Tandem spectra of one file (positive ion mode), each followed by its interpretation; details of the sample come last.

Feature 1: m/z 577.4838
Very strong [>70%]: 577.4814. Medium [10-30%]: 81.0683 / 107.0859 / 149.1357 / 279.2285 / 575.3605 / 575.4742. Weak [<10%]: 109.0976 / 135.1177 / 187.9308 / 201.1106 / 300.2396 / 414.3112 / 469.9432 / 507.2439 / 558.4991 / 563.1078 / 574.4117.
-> Best ion formula, uncertain: C36H65O5+. A better scan would help confirm this. Observed at 10.9 min.

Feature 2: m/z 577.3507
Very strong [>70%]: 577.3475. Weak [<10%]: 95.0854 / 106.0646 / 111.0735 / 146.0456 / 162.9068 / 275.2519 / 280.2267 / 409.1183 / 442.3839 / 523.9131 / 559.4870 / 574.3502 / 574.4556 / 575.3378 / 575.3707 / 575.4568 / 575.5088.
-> Best ion formula, uncertain: C34H50NaO6+. This ion alone may not settle the call. Observed at 10.9 min.

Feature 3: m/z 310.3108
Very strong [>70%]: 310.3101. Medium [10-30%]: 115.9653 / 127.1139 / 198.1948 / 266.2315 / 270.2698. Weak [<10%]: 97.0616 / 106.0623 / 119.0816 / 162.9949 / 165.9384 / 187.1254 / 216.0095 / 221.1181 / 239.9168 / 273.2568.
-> Best ion formula, uncertain: C20H40NO+. A better scan would help confirm this. Observed at 11.0 min.

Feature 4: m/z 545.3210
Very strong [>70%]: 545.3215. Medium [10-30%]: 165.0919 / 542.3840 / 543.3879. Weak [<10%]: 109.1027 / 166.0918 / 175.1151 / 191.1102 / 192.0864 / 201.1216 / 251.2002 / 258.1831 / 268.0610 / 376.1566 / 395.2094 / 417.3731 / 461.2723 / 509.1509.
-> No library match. Formula: undetermined. Observed at 11.0 min.

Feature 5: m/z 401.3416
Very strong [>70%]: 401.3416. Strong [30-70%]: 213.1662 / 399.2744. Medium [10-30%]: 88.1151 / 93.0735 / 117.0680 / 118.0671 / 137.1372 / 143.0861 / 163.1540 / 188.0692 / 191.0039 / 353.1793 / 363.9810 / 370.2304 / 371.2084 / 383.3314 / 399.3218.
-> Best ion formula, uncertain: C27H45O2+. Observed at 11.0 min.

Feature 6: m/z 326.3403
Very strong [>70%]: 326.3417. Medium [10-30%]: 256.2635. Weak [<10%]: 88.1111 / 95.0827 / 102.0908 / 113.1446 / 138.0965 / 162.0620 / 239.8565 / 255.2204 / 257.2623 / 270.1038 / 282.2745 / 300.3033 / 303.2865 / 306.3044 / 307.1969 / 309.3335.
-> Best ion formula, uncertain: C21H44NO+. A better scan would help confirm this. Observed at 11.2 min.

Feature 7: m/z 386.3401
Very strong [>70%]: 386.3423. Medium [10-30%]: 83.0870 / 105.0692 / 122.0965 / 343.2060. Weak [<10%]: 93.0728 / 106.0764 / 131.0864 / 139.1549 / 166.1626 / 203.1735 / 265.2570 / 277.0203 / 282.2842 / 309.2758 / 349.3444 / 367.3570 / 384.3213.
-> The ion is C26H44NO+. A better scan would help confirm this. Observed at 11.2 min.

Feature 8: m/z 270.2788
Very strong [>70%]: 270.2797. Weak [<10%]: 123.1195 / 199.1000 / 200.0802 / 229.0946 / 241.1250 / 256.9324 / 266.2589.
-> Best ion formula, uncertain: C17H36NO+. A better scan would help confirm this. Observed at 11.3 min.

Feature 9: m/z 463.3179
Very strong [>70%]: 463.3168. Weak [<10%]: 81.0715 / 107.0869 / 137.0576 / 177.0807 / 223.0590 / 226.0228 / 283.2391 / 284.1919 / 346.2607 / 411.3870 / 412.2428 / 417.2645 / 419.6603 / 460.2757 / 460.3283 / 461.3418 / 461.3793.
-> The ion is C29H44NaO3+. This ion alone may not settle the call. Observed at 11.3 min.

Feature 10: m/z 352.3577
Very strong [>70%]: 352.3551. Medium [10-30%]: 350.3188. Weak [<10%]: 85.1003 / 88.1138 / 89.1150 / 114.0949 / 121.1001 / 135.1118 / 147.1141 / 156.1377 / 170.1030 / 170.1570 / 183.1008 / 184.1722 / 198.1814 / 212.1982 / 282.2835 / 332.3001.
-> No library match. Formula: undetermined. Observed at 11.4 min.

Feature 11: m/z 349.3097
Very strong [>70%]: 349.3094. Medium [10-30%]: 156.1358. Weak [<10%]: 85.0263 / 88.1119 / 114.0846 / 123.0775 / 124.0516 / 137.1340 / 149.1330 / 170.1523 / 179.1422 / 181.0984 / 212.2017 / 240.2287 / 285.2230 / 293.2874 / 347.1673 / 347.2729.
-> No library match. Formula: undetermined. Fragments with one fitting formula: 149.1330 C11H17+, 88.1119 C5H14N+. Observed at 11.4 min.

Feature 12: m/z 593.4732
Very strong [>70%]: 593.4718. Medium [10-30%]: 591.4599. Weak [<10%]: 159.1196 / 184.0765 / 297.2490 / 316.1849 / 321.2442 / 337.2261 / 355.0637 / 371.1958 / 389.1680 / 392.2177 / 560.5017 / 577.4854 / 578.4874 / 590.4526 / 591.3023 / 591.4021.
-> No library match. Formula: undetermined. Observed at 11.4 min.

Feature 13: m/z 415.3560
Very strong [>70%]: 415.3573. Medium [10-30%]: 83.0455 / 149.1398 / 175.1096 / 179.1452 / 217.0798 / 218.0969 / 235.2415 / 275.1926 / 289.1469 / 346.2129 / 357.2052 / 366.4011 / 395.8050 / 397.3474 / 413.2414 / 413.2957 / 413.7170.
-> Best ion formula, uncertain: C28H47O2+. Much of the strong signal is not assigned to this ion. Observed at 11.4 min.

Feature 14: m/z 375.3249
Very strong [>70%]: 123.0436 [C7H7O2+] / 375.3256 [precursor]. Medium [10-30%]: 124.0473. Weak [<10%]: 83.0864 [C6H11+] / 85.1005 [C6H13+] / 100.0836 / 106.0433 / 137.0594 [C8H9O2+] / 152.0786 / 159.1197 / 165.0840 / 198.0349 / 236.9947 / 278.0172 / 286.9997 / 319.2697 / 329.2424 / 360.2910.
-> Likely formula C25H42O2 ([M+H]+, ion C25H43O2+). (p = 0.75). Observed at 11.4 min.

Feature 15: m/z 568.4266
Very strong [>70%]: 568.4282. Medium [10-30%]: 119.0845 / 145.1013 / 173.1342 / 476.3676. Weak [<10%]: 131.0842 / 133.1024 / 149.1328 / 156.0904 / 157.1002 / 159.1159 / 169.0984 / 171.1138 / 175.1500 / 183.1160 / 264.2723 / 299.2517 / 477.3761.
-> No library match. Formula: undetermined. Fragments with one fitting formula: 149.1328 C11H17+, 145.1013 C11H13+. Observed at 11.5 min.

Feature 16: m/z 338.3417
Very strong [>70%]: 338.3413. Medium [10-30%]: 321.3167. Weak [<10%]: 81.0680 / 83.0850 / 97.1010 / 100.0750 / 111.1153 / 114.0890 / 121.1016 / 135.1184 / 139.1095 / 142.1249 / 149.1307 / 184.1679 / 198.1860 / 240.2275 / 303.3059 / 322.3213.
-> The ion is C22H44NO+. A better scan would help confirm this. Observed at 11.5 min.

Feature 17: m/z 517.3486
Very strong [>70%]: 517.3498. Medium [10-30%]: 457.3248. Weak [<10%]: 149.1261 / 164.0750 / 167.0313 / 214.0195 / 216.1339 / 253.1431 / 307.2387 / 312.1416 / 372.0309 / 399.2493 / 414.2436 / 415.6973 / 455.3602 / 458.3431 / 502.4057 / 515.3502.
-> Best ion formula, uncertain: C29H50NaO6+. Observed at 11.6 min.

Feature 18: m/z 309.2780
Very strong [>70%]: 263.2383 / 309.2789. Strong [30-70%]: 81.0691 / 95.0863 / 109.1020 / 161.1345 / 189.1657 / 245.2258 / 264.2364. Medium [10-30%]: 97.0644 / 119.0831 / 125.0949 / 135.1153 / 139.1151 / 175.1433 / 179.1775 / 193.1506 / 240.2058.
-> The ion is C20H37O2+. Observed at 11.7 min.

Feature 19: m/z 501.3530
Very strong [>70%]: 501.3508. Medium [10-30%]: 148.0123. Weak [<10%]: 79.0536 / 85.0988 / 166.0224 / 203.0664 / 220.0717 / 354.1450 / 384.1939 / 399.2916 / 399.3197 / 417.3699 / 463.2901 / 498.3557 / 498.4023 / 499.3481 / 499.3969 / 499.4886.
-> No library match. Formula: undetermined. Fragments with one fitting formula: 79.0536 C6H7+. Observed at 11.8 min.

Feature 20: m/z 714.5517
Very strong [>70%]: 262.2535 [C18H32N+] / 534.4861 [C34H64NO3+] / 696.5403 [C40H74NO8+]. Strong [30-70%]: 697.5426. Medium [10-30%]: 250.2513 / 263.2556 / 516.4772 [C34H62NO2+] / 535.4921 / 552.5046. Weak [<10%]: 280.2678 / 306.2805 [C20H36NO+] / 504.4829 / 517.4847 / 518.4982 / 698.5666 / 711.5242 / 712.4659 / 714.5612.
-> Likely formula C40H75NO9 ([M+H]+, ion C40H76NO9+). Class: Sphingolipids. (p = 0.90). Observed at 11.9 min.

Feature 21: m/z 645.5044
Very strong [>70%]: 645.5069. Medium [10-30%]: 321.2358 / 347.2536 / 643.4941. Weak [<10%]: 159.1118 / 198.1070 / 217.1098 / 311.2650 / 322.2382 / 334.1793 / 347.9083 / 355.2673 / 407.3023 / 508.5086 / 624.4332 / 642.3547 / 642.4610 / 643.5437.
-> Best ion formula, uncertain: C38H70NaO6+. A better scan would help confirm this. Observed at 11.9 min.

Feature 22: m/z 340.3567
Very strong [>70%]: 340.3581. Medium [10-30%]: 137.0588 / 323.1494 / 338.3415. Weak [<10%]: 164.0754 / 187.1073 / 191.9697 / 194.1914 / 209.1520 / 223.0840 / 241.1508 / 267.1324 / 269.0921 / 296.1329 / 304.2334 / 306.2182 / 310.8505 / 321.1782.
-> Best ion formula, uncertain: C22H46NO+. Observed at 11.9 min.

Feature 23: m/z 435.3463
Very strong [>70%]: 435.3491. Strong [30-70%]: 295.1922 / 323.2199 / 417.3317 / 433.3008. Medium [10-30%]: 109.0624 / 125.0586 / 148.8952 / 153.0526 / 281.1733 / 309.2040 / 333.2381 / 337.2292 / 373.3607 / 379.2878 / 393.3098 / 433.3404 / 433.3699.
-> Best ion formula, uncertain: C27H47O4+. Much of the strong signal is not assigned to this ion. Observed at 12.0 min.

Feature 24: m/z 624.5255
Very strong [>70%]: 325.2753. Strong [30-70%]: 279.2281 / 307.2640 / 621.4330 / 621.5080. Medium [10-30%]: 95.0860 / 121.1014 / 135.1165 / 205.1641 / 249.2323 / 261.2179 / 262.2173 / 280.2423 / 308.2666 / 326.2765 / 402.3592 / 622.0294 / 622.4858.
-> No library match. Formula: undetermined. Fragments with one fitting formula: 135.1165 C10H15+, 121.1014 C9H13+, 95.0860 C7H11+. Observed at 12.0 min.

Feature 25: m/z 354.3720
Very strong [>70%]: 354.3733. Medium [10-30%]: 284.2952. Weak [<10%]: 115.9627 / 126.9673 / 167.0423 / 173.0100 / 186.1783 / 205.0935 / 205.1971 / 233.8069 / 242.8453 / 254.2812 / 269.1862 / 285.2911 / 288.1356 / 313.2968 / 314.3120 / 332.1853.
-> The ion is C23H48NO+. A better scan would help confirm this. Observed at 12.0 min.

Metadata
Species: Mus musculus
Mass spectrometer: maXis
Preparation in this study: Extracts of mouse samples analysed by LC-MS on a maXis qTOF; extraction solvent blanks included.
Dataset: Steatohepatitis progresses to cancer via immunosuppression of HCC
